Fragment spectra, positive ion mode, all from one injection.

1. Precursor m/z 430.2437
81.0695 ... 11% (C6H9+); 83.0488 ... 3%; 84.0803 ... 7% (C5H10N+ tetrahydropyridinium (piperidine type)); 95.0486 ... 4%; 95.0850 ... 3%; 99.0435 ... 8%; 102.0907 ... 9%; 109.0641 ... 5%; 115.0397 ... 15% (C5H7O3+ (*C(=O)CCC(=O)OC)); 123.1175 ... 28% (C9H15+);
153.0553 ... 3%; 159.0658 ... 28% (C7H11O4+ (*CCOC(=O)CCC(=O)OC)); 159.0796 ... 4%; 161.0964 ... 4%; 163.0757 ... 4%; 173.0963 ... 4%; 176.0929 ... 5% (C7H14NO4+); 189.0918 ... 3%; 216.1237 ... 100% (C10H18NO4+); 217.1265 ... 9%;
242.1401 ... 4% (C12H20NO4+); 289.1103 ... 3%; 317.1050 ... 3%; 335.1165 ... 4%; 349.1320 ... 3%; 367.1393 ... 3%; 395.1397 ... 6%; 413.1482 ... 3%
Interpretation: [M+H]+ of C21H35NO8, probably COC(=O)CCC(=O)OCCN1C(C)(C)CC(OC(=O)CCC(=O)OC)CC1(C)C. It comes off at 5.3 min.
Candidates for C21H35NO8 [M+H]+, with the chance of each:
- COC(=O)CCC(=O)OCCN1C(C)(C)CC(OC(=O)CCC(=O)OC)CC1(C)C 75%
- not listed 25%

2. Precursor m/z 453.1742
69.0346 ... 67% (C4H5O+); 83.0502 ... 77% (C5H7O+); 95.0500 ... 88% (C6H7O+); 99.0450 ... 60% (C5H7O2+); 109.0656 ... 81% (C7H9O+); 111.0448 ... 65% (C6H7O2+); 121.0654 ... 62% (C8H9O+); 125.0603 ... 62% (C7H9O2+); 147.0810 ... 58% (C10H11O+); 151.0762 ... 67% (C9H11O2+);
163.0759 ... 68% (C10H11O2+); 167.0707 ... 59% (C9H11O3+); 175.0756 ... 61% (C11H11O2+); 185.0964 ... 57% (C13H13O+); 189.0916 ... 60% (C12H13O2+); 211.1134 ... 59% (C15H15O+); 213.0922 ... 71% (C14H13O2+); 227.1078 ... 70% (C15H15O2+); 255.1026 ... 63% (C16H15O3+); 257.1175 ... 61% (C16H17O3+);
269.1181 ... 67% (C17H17O3+); 273.1136 ... 59% (C16H17O4+); 311.1287 ... 62% (C19H19O4+); 329.1399 ... 63% (C19H21O5+); 357.1349 ... 79% (C20H21O6+); 375.1502 ... 67%; 417.1562 ... 60% (C22H25O8+); 435.1741 ... 100%
Interpretation: Ion C22H29O10+, likely [M+H]+ of C22H28O10; structure open. It comes off at 5.3 min.

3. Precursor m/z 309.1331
57.0346 ... 8% (C3H5O+); 59.0503 ... 100% (C3H7O+); 103.0398 ... 13% (C4H7O3+); 117.0917 ... 19% (C6H13O2+); 119.0861 ... 8% (C9H11+); 124.0763 ... 8%; 133.1016 ... 7%; 145.1017 ... 8%; 147.0810 ... 7% (C10H11O+); 157.1017 ... 9% (C12H13+);
159.1173 ... 7% (C12H15+); 161.0966 ... 10% (C11H13O+); 175.0758 ... 8% (C11H11O2+); 175.1121 ... 8% (C12H15O+); 185.0966 ... 7% (C13H13O+); 189.0907 ... 12%; 203.1068 ... 15% (C13H15O2+); 217.1225 ... 8% (C14H17O2+); 231.1003 ... 11%; 232.0971 ... 8%;
245.1173 ... 12%; 249.1152 ... 7%; 250.1075 ... 9%; 263.1273 ... 10%; 277.1196 ... 12%; 278.1045 ... 9%; 291.1269 ... 13%; 292.1206 ... 11%
Interpretation: Ion C16H21O6+, likely [M+H]+ of C16H20O6; structure open. A better scan would help confirm this. It comes off at 5.4 min.

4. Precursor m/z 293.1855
86.0974 ... 83% (C5H12N+); 119.0861 ... 4%; 120.0814 ... 100% (C8H10N+); 121.0656 ... 4%; 121.0847 ... 5%; 145.1015 ... 5%; 146.1180 ... 19% (C7H16NO2+); 159.0810 ... 4% (C11H11O+); 159.1173 ... 5% (C12H15+); 161.0967 ... 4%;
163.0755 ... 4% (C10H11O2+); 173.0966 ... 5% (C12H13O+); 180.1024 ... 51% (C10H14NO2+); 187.1121 ... 5% (C13H15O+); 188.1067 ... 6%; 201.0912 ... 4%; 205.1228 ... 3%; 215.1068 ... 4%; 232.1335 ... 6% (C14H18NO2+); 234.1132 ... 5% (C13H16NO3+);
247.1314 ... 5%; 248.1284 ... 10% (C14H18NO3+); 257.0921 ... 4%; 262.1080 ... 6%; 275.1020 ... 11%; 275.1316 ... 5%; 276.1239 ... 7%; 293.1865 ... 10% (C16H25N2O3+ (precursor))
Interpretation: [M+H]+ of C16H24N2O3; a weak lead is COC(=O)C(Cc1ccccc1)NC(=O)C(N)CC(C)C or something close to it. Likely class: Carboxylic acids and derivatives. It comes off at 5.3 min.
Candidates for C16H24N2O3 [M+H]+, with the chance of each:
- COC(=O)C(Cc1ccccc1)NC(=O)C(N)CC(C)C 39%
- not listed 61%

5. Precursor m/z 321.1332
119.0862 ... 53% (C9H11+); 131.0860 ... 46% (C10H11+); 143.0860 ... 47% (C11H11+); 145.1016 ... 66%; 157.1015 ... 57% (C12H13+); 159.0811 ... 53% (C11H11O+); 171.1173 ... 56% (C13H15+); 173.0965 ... 78% (C12H13O+); 187.0758 ... 47% (C12H11O2+); 187.1122 ... 75% (C13H15O+);
201.0909 ... 68%; 215.1069 ... 82% (C14H15O2+); 218.1334 ... 81%; 229.1214 ... 65%; 233.1161 ... 47%; 243.0997 ... 57%; 244.0968 ... 50%; 257.1172 ... 65%; 261.1186 ... 70%; 275.1293 ... 78% (C16H19O4+);
276.1255 ... 52%; 289.1176 ... 100%; 289.1543 ... 56%; 290.1042 ... 48%; 290.1393 ... 63%; 303.1273 ... 90%; 304.1201 ... 60%; 304.1556 ... 48%
Interpretation: Ion C17H21O6+, likely [M+H]+ of C17H20O6; structure open. It comes off at 5.3 min.

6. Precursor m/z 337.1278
93.0708 ... 27% (C7H9+); 107.0863 ... 27% (C8H11+); 119.0862 ... 26% (C9H11+); 145.1017 ... 31%; 157.1016 ... 26% (C12H13+); 159.1172 ... 26% (C12H15+); 171.1174 ... 27% (C13H15+); 173.0966 ... 36% (C12H13O+); 175.0757 ... 27% (C11H11O2+); 185.0968 ... 27% (C13H13O+);
187.1124 ... 29% (C13H15O+); 189.0910 ... 32% (C12H13O2+); 203.1070 ... 32% (C13H15O2+); 213.0916 ... 28% (C14H13O2+); 231.1012 ... 41%; 245.0924 ... 100%; 245.1185 ... 32% (C15H17O3+); 259.0992 ... 31%; 273.1141 ... 31% (C16H17O4+); 277.1139 ... 34%;
291.1247 ... 37% (C16H19O5+); 305.1131 ... 62%; 305.1498 ... 27%; 306.0986 ... 27%; 319.1214 ... 43%; 319.1582 ... 34%; 320.1143 ... 28%; 320.1509 ... 33%
Interpretation: Ion C17H21O7+, likely [M+H]+ of C17H20O7; structure open. It comes off at 5.3 min.

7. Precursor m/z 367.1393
81.0709 ... 53% (C6H9+); 93.0707 ... 55% (C7H9+); 107.0863 ... 58% (C8H11+); 109.0655 ... 54% (C7H9O+); 135.0809 ... 56%; 145.1016 ... 59%; 157.1017 ... 62% (C12H13+); 161.0967 ... 53% (C11H13O+); 171.1173 ... 54% (C13H15+); 173.0967 ... 74% (C12H13O+);
177.0916 ... 64% (C11H13O2+); 187.1122 ... 62% (C13H15O+); 201.0912 ... 71% (C13H13O2+); 203.1069 ... 55% (C13H15O2+); 215.1074 ... 77% (C14H15O2+); 229.1225 ... 65% (C15H17O2+); 243.1017 ... 72%; 257.1172 ... 59%; 261.1108 ... 64%; 271.0977 ... 55% (C16H15O4+);
275.1296 ... 54% (C16H19O4+); 289.1091 ... 73% (C16H17O5+); 303.1248 ... 92% (C17H19O5+); 307.1225 ... 54%; 321.1356 ... 64% (C17H21O6+); 335.1221 ... 100%; 349.1317 ... 93%; 350.1618 ... 69%
Interpretation: Ion formula probably C18H23O8+. It comes off at 5.4 min.

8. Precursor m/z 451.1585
69.0346 ... 64% (C4H5O+); 81.0708 ... 68% (C6H9+); 83.0502 ... 88% (C5H7O+); 93.0708 ... 63% (C7H9+); 95.0501 ... 72% (C6H7O+); 99.0448 ... 69% (C5H7O2+); 107.0862 ... 73% (C8H11+); 109.0657 ... 79% (C7H9O+); 111.0449 ... 63% (C6H7O2+); 121.0654 ... 63% (C8H9O+);
123.0812 ... 65%; 125.0604 ... 61% (C7H9O2+); 151.0761 ... 60% (C9H11O2+); 153.0555 ... 61% (C8H9O3+); 159.0811 ... 62% (C11H11O+); 185.0967 ... 62% (C13H13O+); 189.0916 ... 61% (C12H13O2+); 213.0920 ... 62% (C14H13O2+); 215.1072 ... 69% (C14H15O2+); 241.1229 ... 64% (C16H17O2+);
267.1023 ... 64% (C17H15O3+); 327.1244 ... 83% (C19H19O5+); 373.1289 ... 78% (C20H21O7+); 387.1453 ... 89% (C21H23O7+); 391.1403 ... 64% (C20H23O8+); 419.1362 ... 71% (C21H23O9+); 433.1469 ... 100%; 451.1607 ... 87% (C22H27O10+ (precursor))
Interpretation: Ion formula probably C22H27O10+. This ion alone may not settle the call. It comes off at 5.4 min.

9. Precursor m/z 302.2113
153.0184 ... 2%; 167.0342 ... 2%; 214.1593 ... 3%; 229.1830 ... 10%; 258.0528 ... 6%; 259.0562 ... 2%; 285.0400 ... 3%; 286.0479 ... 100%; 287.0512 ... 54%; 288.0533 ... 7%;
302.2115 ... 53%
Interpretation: The ion is C19H28NO2+. A better scan would help confirm this. It comes off at 5.4 min.

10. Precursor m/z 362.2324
81.0708 ... 3% (C6H9+); 83.0501 ... 3% (C5H7O+); 93.0708 ... 3% (C7H9+); 95.0864 ... 3% (C7H11+); 105.0706 ... 3% (C8H9+); 107.0862 ... 3% (C8H11+); 109.0655 ... 4% (C7H9O+); 114.0920 ... 7% (C6H12NO+); 119.0860 ... 3% (C9H11+); 135.0808 ... 3%;
140.1436 ... 4% (C9H18N+); 157.1021 ... 3% (C12H13+); 171.1171 ... 3% (C13H15+); 177.0914 ... 3% (C11H13O2+); 185.0961 ... 3% (C13H13O+); 187.1120 ... 3% (C13H15O+); 211.1126 ... 3%; 215.1067 ... 3% (C14H15O2+); 229.1209 ... 3%; 257.1165 ... 4%;
271.1346 ... 3%; 299.1292 ... 3%; 303.1294 ... 3%; 317.1426 ... 4%; 331.1289 ... 4%; 344.1535 ... 4%; 345.1388 ... 6%; 362.2338 ... 100% (C21H32NO4+ (precursor))
Interpretation: Ion formula probably C21H32NO4+. It comes off at 5.2 min.

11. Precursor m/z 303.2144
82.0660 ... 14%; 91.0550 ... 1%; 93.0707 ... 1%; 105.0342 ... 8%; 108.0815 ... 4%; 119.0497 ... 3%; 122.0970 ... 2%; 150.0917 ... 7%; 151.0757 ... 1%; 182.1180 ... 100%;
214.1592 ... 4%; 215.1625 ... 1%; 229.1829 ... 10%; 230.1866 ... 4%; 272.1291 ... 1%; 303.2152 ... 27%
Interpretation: Ion formula probably C19H28NO2+. The selected precursor is its M+1 isotope peak. It comes off at 5.3 min.

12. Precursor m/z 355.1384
59.0502 ... 32% (C3H7O+); 81.0709 ... 35% (C6H9+); 88.0402 ... 62%; 95.0864 ... 68% (C7H11+); 109.0655 ... 41% (C7H9O+); 119.0861 ... 36% (C9H11+); 141.0915 ... 35% (C8H13O2+); 145.1017 ... 34%; 147.0657 ... 31% (C6H11O4+); 173.0965 ... 36% (C12H13O+);
175.0758 ... 38% (C11H11O2+); 187.1123 ... 39% (C13H15O+); 189.0914 ... 47% (C12H13O2+); 203.1070 ... 40% (C13H15O2+); 208.1200 ... 31%; 217.0862 ... 38% (C13H13O3+); 231.1021 ... 52% (C14H15O3+); 245.1177 ... 33% (C15H17O3+); 249.1114 ... 31%; 259.0967 ... 39% (C15H15O4+);
277.1086 ... 52% (C15H17O5+); 291.1242 ... 46% (C16H19O5+); 308.1859 ... 100%; 309.1361 ... 31%; 309.1889 ... 35%; 319.1185 ... 33% (C17H19O6+); 323.1227 ... 32%; 337.1288 ... 39% (C17H21O7+)
Interpretation: Ion C17H23O8+, likely [M+H]+ of C17H22O8; structure open. It comes off at 5.2 min.

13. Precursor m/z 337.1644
93.0707 ... 66% (C7H9+); 107.0862 ... 62% (C8H11+); 119.0862 ... 67% (C9H11+); 133.1017 ... 59%; 145.1017 ... 71%; 159.0807 ... 59% (C11H11O+); 159.1175 ... 61% (C12H15+); 161.0965 ... 63% (C11H13O+); 173.0965 ... 87% (C12H13O+); 187.1122 ... 69% (C13H15O+);
189.0914 ... 79% (C12H13O2+); 203.1070 ... 79% (C13H15O2+); 213.0912 ... 61%; 215.1068 ... 64% (C14H15O2+); 217.0855 ... 60%; 231.1013 ... 97%; 245.0929 ... 100%; 245.1192 ... 68% (C15H17O3+); 259.1003 ... 66%; 273.1152 ... 72%;
277.1152 ... 69%; 291.1251 ... 75% (C16H19O5+); 305.1133 ... 93%; 305.1512 ... 61%; 319.1213 ... 91%; 319.1584 ... 73%; 320.1151 ... 71%; 320.1522 ... 83%
Interpretation: Ion C18H25O6+, likely [M+H]+ of C18H24O6; structure open. It comes off at 5.4 min.

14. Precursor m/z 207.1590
57.0346 ... 3%; 59.0502 ... 11% (C3H7O+); 73.0658 ... 100% (C4H9O+); 74.0691 ... 2%; 91.0550 ... 2%; 105.0706 ... 3%; 107.0863 ... 2%; 109.0654 ... 2%; 119.0861 ... 5% (C9H11+); 121.1018 ... 1%;
131.1071 ... 4%; 132.0448 ... 2%; 133.0653 ... 2%; 133.1016 ... 3%; 147.0555 ... 4%; 147.0807 ... 5%; 147.1171 ... 2%; 148.0756 ... 3%; 149.0965 ... 2%; 161.0603 ... 2%;
161.0964 ... 4%; 161.1329 ... 2%; 162.0903 ... 2%; 164.0707 ... 2%; 165.0913 ... 2%; 179.1068 ... 8%; 189.0902 ... 2%; 190.0863 ... 3%
Interpretation: Ion formula probably C10H23O4+. This spectrum alone may not be enough to confirm it. It comes off at 5.3 min.

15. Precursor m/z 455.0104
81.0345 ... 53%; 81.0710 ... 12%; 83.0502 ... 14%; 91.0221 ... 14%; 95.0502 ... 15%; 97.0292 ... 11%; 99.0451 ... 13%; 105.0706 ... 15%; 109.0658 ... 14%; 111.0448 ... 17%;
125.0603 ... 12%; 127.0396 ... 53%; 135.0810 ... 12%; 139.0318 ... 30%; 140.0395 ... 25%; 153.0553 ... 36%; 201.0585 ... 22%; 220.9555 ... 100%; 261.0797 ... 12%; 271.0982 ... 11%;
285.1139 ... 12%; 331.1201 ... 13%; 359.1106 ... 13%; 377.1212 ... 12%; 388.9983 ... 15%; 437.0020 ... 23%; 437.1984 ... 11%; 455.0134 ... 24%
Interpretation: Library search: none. No formula scored well. Precursor loses H2O to 437.0020. Small ions: 153.0553 C8H9O3+, 127.0396 C6H7O3+, 125.0603 C7H9O2+, 111.0448 C6H7O2+, 109.0658 C7H9O+, 105.0706 C8H9+, 99.0451 C5H7O2+, 97.0292 C5H5O2+, 95.0502 C6H7O+, 83.0502 C5H7O+, 81.0345 C5H5O+. It comes off at 5.4 min.

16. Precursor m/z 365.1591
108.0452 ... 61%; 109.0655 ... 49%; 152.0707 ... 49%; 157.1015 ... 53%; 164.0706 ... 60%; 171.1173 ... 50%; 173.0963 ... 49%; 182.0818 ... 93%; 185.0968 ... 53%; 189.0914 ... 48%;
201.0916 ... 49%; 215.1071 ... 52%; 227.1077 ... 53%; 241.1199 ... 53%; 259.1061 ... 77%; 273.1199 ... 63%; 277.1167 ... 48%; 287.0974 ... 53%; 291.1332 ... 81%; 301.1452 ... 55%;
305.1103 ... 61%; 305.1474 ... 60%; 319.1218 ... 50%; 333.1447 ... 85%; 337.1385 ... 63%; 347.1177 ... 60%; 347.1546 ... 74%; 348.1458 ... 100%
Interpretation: Ion C19H25O7+, likely [M+H]+ of C19H24O7; structure open. It comes off at 5.2 min.

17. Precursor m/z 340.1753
80.0505 ... 44% (C5H6N+); 95.0863 ... 82% (C7H11+); 105.0706 ... 41% (C8H9+); 109.0655 ... 45% (C7H9O+); 119.0861 ... 56% (C9H11+); 133.1017 ... 62%; 145.1016 ... 45%; 147.0808 ... 50% (C10H11O+); 161.0965 ... 60% (C11H13O+); 173.0963 ... 54% (C12H13O+);
175.0760 ... 41% (C11H11O2+); 175.1122 ... 88% (C12H15O+); 177.0914 ... 47% (C11H13O2+); 189.0915 ... 51% (C12H13O2+); 191.1069 ... 42% (C12H15O2+); 203.1071 ... 100% (C13H15O2+); 205.1228 ... 41% (C13H17O2+); 217.0864 ... 43%; 248.0929 ... 46%; 262.1086 ... 57% (C14H16NO4+);
262.1447 ... 40% (C15H20NO3+); 280.1193 ... 64% (C14H18NO5+); 280.1552 ... 50% (C15H22NO4+); 290.1033 ... 46%; 294.1354 ... 46% (C15H20NO5+); 294.1707 ... 98% (C16H24NO4+); 308.1136 ... 62%; 322.1302 ... 74%
Interpretation: Ion C17H26NO6+, likely [M+H]+ of C17H25NO6; structure open. It comes off at 5.3 min.

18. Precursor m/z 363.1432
81.0709 ... 42% (C6H9+); 93.0708 ... 37% (C7H9+); 95.0863 ... 44% (C7H11+); 105.0706 ... 49% (C8H9+); 107.0863 ... 38% (C8H11+); 109.0657 ... 38% (C7H9O+); 114.0920 ... 51%; 119.0862 ... 42% (C9H11+); 131.0858 ... 36% (C10H11+); 145.1016 ... 39%;
157.1015 ... 42% (C12H13+); 173.0962 ... 43% (C12H13O+); 177.0913 ... 43% (C11H13O2+); 201.0911 ... 39% (C13H13O2+); 215.1067 ... 49% (C14H15O2+); 229.1227 ... 42% (C15H17O2+); 243.1001 ... 44%; 257.1191 ... 46% (C16H17O3+); 271.1346 ... 42% (C17H19O3+); 272.2007 ... 43%;
285.1166 ... 42%; 299.1303 ... 46% (C18H19O4+); 303.1290 ... 47%; 317.1428 ... 55%; 318.1366 ... 37%; 331.1284 ... 68%; 345.1425 ... 100%; 346.1284 ... 48%
Interpretation: Ion formula probably C19H23O7+. It comes off at 5.2 min.

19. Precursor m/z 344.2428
62.0612 ... 5% (C2H8NO+); 81.0709 ... 8% (C6H9+); 83.0502 ... 3%; 84.0818 ... 5% (C5H10N+); 93.0708 ... 3%; 95.0501 ... 3%; 95.0864 ... 4% (C7H11+); 97.0657 ... 3%; 101.0242 ... 4% (C4H5O3+); 102.0922 ... 100% (C5H12NO+);
103.0955 ... 4%; 105.0706 ... 3%; 107.0863 ... 3%; 109.0656 ... 4%; 119.0346 ... 3%; 119.0863 ... 3%; 121.0655 ... 4%; 123.0813 ... 3%; 123.1175 ... 18% (C9H15+); 128.1076 ... 5% (C7H14NO+);
133.1018 ... 3%; 135.0809 ... 3%; 161.0966 ... 3%; 163.0757 ... 3%; 189.0914 ... 3%; 203.1073 ... 3%; 309.1341 ... 5%; 344.2445 ... 26% (C18H34NO5+ (precursor))
Interpretation: Ion C18H34NO5+, likely [M+H]+ of C18H33NO5; structure open. It comes off at 5.4 min.

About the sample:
Source given for the study: environmental samples
Material: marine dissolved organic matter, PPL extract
Extract: PPL solid-phase extraction
Method: laboratory 12
Data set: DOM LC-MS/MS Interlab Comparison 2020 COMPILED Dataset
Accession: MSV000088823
